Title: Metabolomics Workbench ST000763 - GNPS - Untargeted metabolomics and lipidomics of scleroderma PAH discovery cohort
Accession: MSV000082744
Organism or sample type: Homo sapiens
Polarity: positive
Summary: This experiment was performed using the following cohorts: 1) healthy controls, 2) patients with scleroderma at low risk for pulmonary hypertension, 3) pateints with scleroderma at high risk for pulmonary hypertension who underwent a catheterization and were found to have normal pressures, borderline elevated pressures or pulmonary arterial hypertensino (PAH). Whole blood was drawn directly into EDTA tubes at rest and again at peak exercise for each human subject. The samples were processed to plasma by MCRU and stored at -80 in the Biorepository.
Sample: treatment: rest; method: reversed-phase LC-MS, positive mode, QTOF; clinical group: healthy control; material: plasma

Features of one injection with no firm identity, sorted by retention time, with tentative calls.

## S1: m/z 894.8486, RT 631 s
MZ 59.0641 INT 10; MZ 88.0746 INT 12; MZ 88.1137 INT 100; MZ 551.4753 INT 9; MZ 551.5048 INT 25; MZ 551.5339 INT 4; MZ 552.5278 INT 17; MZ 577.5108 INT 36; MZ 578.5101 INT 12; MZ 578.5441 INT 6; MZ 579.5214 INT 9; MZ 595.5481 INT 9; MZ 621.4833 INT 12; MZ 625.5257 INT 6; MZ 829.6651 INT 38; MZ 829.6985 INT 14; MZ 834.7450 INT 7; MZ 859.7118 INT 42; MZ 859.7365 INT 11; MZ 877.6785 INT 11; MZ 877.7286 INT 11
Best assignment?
Best ion formula, uncertain: C56H112NO6+.

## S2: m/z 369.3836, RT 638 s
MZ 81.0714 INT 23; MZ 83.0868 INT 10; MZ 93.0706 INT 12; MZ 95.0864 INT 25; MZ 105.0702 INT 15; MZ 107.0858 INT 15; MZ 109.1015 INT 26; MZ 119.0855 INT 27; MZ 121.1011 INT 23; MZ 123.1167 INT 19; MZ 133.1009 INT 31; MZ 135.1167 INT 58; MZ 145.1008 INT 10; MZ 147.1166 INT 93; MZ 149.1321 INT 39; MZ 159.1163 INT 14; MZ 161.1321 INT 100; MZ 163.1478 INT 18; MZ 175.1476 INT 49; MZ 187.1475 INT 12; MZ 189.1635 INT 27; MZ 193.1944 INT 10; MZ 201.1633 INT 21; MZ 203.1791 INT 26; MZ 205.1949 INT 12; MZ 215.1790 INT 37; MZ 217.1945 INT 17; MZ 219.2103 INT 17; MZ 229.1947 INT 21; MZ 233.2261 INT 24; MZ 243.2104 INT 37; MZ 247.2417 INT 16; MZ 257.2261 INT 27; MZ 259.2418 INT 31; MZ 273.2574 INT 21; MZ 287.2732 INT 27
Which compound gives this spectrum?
Best ion formula, uncertain: C23H49N2O+. This spectrum alone may not be enough to confirm it.
Peaks:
  93.0706 = C7H9+
  95.0864 = C7H11+
  105.0702 = C8H9+
  107.0858 = C8H11+
  109.1015 = C8H13+
  119.0855 = C9H11+
  121.1011 = C9H13+
  123.1167 = C9H15+
  133.1009 = C10H13+
  135.1167 = C10H15+
  147.1166 = C11H15+
  149.1321 = C11H17+
  161.1321 = C12H17+
  163.1478 = C12H19+
  175.1476 = C13H19+
  189.1635 = C14H21+
  193.1944 = C14H25+
Ranked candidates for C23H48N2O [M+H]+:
  Stearamidopropyl dimethylamine, CCCCCCCCCCCCCCCCCC(=O)NCCCN(C)C (0.42)
  other (0.58)

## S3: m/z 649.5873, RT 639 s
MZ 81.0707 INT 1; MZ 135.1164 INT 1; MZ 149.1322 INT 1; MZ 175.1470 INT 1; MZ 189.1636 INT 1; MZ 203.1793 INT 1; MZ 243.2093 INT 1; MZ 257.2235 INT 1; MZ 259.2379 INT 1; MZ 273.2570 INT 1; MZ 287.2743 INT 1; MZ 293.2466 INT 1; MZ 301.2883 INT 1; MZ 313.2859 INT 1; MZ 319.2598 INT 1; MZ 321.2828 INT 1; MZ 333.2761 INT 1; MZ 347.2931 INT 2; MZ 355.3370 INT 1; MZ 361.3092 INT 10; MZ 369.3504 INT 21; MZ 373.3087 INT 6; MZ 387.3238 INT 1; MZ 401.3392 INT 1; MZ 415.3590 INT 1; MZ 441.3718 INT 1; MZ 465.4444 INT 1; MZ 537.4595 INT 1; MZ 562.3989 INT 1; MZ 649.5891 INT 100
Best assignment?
A weak lead: CE 18:2, C45H76O2, [M+H]+.
Peaks:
  81.0707 = C6H9+
  301.2883 = C22H37+
  347.2931 = C23H39O2+
  361.3092 = C24H41O2+
  369.3504 = C27H45+
  373.3087 = C25H41O2+
  387.3238 = C26H43O2+
  441.3718 = C30H49O2+
  649.5891 = C45H77O2+ precursor

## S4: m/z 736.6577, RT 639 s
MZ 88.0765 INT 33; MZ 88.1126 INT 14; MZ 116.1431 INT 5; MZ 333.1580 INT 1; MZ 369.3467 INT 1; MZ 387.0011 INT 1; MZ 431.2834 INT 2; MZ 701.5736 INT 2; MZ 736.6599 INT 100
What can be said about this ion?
Low-mass fragments fit 116.1431 C7H18N+, 88.1126 C5H14N+, 88.0765 C4H10NO+.

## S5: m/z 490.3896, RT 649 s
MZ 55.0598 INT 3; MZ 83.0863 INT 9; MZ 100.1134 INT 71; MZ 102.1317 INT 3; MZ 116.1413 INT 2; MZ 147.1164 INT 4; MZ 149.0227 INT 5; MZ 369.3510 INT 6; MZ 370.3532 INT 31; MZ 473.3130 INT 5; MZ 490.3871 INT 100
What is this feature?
The ion is C30H52NO4+. This scan alone may not settle the call.

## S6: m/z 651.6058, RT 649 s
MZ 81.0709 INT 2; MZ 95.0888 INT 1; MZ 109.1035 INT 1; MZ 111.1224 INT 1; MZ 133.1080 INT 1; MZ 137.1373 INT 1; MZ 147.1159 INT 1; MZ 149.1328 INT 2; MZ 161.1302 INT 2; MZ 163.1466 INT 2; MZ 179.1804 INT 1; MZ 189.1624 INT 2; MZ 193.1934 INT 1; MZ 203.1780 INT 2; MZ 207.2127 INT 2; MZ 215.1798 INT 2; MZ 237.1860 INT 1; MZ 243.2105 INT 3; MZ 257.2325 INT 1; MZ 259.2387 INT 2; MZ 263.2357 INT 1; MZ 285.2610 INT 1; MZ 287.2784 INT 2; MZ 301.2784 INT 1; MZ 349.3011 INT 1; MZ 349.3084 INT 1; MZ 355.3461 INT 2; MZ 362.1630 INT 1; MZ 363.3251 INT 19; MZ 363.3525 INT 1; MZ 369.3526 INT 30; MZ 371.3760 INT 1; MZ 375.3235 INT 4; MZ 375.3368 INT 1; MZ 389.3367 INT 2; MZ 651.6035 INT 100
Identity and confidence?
A weak lead: CE 18:1, C45H78O2, [M+H]+.
Peaks:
  81.0709 = C6H9+
  149.1328 = C11H17+
  215.1798 = C16H23+
  237.1860 = C15H25O2+
  243.2105 = C18H27+
  363.3251 = C24H43O2+
  369.3526 = C27H45+
  375.3235 = C25H43O2+
  651.6035 = C45H79O2+ precursor

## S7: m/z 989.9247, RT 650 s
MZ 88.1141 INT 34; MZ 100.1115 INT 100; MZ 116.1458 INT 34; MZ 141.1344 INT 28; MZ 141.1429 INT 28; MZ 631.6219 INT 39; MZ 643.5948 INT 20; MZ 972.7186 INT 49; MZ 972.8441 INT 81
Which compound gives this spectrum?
Best ion formula, uncertain: C63H122NO6+. The selected precursor is its M+1 isotope peak.

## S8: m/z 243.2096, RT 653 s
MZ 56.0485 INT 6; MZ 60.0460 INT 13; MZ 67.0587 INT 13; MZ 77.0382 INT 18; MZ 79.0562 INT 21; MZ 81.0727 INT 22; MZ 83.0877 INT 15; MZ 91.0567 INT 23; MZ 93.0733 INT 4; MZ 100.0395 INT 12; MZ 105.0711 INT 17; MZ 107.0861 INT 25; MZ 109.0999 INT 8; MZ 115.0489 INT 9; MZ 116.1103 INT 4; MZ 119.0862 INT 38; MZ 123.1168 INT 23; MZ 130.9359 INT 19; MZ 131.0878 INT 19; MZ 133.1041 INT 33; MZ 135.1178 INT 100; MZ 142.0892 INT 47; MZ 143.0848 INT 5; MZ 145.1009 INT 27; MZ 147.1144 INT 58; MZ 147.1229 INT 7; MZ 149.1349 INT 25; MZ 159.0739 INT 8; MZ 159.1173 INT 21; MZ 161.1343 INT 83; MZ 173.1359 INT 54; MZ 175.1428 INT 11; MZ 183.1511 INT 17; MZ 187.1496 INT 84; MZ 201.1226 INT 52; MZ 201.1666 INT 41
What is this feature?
Low-mass fragments fit 159.1173 C12H15+, 145.1009 C11H13+, 135.1178 C10H15+, 123.1168 C9H15+, 119.0862 C9H11+, 107.0861 C8H11+, 77.0382 C6H5+.

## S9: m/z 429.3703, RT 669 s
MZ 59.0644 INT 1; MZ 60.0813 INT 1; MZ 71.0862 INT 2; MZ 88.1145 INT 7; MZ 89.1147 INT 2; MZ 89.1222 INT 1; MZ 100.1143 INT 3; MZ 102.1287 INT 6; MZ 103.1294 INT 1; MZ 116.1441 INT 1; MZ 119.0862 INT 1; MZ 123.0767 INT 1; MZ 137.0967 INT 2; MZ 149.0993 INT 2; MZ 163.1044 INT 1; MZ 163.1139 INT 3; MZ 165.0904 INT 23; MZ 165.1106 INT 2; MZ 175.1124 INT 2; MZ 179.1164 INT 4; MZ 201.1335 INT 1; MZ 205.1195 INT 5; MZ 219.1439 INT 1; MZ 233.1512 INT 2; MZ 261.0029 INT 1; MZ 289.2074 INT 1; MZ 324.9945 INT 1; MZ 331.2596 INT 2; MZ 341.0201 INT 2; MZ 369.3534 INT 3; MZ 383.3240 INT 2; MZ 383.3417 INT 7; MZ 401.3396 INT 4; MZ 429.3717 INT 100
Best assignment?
Best ion formula, uncertain: C29H49O2+.

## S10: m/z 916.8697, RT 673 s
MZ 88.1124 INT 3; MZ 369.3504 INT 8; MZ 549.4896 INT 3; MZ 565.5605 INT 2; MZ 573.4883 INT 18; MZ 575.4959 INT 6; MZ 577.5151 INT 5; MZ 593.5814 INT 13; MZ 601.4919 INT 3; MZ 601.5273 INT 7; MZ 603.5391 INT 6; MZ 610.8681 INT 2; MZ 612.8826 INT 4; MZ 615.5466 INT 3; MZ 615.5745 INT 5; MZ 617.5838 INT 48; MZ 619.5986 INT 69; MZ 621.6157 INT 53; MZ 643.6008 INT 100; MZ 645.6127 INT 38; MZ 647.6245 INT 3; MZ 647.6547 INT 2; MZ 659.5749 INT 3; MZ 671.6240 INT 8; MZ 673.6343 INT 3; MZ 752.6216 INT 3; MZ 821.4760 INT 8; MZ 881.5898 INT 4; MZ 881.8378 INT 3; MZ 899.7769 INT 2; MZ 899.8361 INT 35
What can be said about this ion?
Best ion formula, uncertain: C59H114NO5+.
Peaks:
  369.3504 = C27H45+
  615.5745 = C41H75O3+
  617.5838 = C41H77O3+
  619.5986 = C41H79O3+
  621.6157 = C41H81O3+
  643.6008 = C43H79O3+

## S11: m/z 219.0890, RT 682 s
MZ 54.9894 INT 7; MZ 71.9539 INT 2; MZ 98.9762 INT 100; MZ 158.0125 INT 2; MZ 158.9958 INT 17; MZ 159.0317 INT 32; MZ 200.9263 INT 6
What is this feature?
Reads as metal adduct ion.

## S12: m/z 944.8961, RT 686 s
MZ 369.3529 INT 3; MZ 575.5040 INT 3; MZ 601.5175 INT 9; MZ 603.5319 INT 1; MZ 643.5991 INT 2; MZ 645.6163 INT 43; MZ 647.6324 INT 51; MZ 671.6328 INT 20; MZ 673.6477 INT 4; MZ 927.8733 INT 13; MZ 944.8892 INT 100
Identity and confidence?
Precursor loses NH3 to 927.8733. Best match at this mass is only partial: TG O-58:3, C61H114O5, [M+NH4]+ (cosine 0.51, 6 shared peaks). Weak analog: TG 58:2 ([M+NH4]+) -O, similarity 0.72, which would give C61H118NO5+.

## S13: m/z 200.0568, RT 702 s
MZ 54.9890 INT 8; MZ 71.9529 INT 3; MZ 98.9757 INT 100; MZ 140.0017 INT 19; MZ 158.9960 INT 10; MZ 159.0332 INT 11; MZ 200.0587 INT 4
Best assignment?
Reads as calcium adduct ion (CaC5H15NO3Na+).

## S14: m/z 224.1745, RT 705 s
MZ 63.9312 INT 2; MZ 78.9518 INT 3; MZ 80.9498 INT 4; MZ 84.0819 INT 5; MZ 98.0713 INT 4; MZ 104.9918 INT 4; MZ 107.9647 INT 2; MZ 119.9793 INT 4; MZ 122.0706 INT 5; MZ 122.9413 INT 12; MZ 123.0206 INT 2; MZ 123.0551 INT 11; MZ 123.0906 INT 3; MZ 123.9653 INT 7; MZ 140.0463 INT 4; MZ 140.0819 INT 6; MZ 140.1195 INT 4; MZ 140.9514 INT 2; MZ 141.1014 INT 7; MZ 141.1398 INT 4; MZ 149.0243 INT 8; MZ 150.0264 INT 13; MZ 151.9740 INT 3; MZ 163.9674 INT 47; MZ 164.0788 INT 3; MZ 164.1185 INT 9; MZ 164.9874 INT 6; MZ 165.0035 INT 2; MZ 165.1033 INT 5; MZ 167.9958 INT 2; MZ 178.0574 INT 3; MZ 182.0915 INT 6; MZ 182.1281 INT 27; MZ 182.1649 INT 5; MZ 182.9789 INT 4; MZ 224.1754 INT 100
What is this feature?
Precursor loses C2H2O to 182.1649, C3H6 to 182.1281. Low-mass fragments fit 122.0706 C6H8N3+.

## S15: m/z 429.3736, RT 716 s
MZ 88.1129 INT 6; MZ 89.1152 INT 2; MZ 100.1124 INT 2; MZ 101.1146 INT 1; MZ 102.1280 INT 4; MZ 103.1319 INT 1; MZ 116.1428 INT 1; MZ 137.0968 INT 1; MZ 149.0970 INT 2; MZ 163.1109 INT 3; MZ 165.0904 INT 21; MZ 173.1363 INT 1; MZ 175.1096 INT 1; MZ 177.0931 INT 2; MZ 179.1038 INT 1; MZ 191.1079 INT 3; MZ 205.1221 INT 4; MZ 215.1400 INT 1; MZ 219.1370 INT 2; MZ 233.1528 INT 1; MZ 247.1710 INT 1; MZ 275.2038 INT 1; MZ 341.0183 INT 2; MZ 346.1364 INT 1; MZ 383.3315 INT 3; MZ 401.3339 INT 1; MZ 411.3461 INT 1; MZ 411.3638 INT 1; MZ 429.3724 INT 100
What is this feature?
The ion is C29H49O2+. This scan alone may not settle the call.
Peaks:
  137.0968 = C9H13O+
  149.0970 = C10H13O+
  163.1109 = C11H15O+
  165.0904 = C10H13O2+
  191.1079 = C12H15O2+
  205.1221 = C13H17O2+
  219.1370 = C14H19O2+
  383.3315 = C27H43O+
  411.3638 = C29H47O+
  429.3724 = C29H49O2+ precursor
